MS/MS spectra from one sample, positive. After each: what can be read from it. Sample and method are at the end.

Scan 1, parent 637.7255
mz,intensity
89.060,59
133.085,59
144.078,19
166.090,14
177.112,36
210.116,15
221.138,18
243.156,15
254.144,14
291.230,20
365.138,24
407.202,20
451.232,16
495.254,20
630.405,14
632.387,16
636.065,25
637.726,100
By mass alone: 89.060 C4H9O2+. Often a marker: 89.060 (polyethylene glycol unit); isomers are possible. No formula scored well. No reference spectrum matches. Elutes at 364 s.

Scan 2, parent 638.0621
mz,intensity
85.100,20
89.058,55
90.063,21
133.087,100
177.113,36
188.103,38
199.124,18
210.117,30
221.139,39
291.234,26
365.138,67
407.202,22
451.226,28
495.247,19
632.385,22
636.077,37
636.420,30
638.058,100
By mass alone: 133.087 C6H13O3+, 85.100 C6H13+. Often a marker: 133.087 (polyethylene glycol unit); isomers are possible. No formula scored well. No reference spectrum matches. Elutes at 363 s.

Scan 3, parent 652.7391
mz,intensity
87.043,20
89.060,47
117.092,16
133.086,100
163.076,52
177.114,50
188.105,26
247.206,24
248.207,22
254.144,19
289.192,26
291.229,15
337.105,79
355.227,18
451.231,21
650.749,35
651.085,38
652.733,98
By mass alone: 133.086 C6H13O3+, 89.060 C4H9O2+. Often a marker: 133.086 (polyethylene glycol unit), 89.060 (polyethylene glycol unit); isomers are possible. No formula scored well. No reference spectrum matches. Elutes at 363 s.

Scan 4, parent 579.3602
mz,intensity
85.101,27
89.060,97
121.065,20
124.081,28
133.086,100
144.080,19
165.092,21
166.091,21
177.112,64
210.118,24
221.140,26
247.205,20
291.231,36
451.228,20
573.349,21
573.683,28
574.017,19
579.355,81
By mass alone: 144.080 C10H10N+, 133.086 C6H13O3+, 121.065 C8H9O+, 89.060 C4H9O2+, 85.101 C6H13+. Often a marker: 133.086 (polyethylene glycol unit), 89.060 (polyethylene glycol unit); isomers are possible. No formula scored well. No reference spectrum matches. Elutes at 364 s.

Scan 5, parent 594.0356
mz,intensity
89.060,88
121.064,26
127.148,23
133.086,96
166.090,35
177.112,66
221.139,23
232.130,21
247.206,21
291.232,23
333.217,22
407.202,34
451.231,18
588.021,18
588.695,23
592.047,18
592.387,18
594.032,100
By mass alone: 127.148 C9H19+, 89.060 C4H9O2+. Often a marker: 89.060 (polyethylene glycol unit); isomers are possible. No formula scored well. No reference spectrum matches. Elutes at 365 s.

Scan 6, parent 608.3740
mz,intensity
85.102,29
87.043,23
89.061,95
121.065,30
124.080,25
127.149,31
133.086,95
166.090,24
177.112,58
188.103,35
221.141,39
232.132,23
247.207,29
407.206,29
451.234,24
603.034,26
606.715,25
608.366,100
By mass alone: 133.086 C6H13O3+, 121.065 C8H9O+, 87.043 C4H7O2+, 85.102 C6H13+. Often a marker: 133.086 (polyethylene glycol unit); isomers are possible. No formula scored well. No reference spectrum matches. Elutes at 363 s.

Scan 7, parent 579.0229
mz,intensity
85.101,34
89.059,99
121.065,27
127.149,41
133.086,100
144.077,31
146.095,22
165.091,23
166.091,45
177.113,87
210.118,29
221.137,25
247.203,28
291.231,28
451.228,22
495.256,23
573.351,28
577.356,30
By mass alone: 165.091 C10H13O2+, 127.149 C9H19+, 121.065 C8H9O+, 89.059 C4H9O2+, 85.101 C6H13+. Often a marker: 89.059 (polyethylene glycol unit); isomers are possible. No formula scored well. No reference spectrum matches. Elutes at 364 s.

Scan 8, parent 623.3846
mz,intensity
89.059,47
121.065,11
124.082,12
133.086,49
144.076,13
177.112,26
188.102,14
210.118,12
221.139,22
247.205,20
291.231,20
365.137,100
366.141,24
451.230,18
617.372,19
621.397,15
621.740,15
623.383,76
By mass alone: 144.076 C5H10N3O2+, 121.065 C8H9O+, 89.059 C4H9O2+. Often a marker: 89.059 (polyethylene glycol unit); isomers are possible. No formula scored well. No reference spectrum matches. Elutes at 364 s.

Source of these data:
Organism or sample type: Homo sapiens
MS platform: maXis
Study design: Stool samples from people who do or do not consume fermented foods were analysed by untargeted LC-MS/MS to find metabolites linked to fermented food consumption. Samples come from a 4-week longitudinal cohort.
Material: feces
Data set: Danone fermentation study
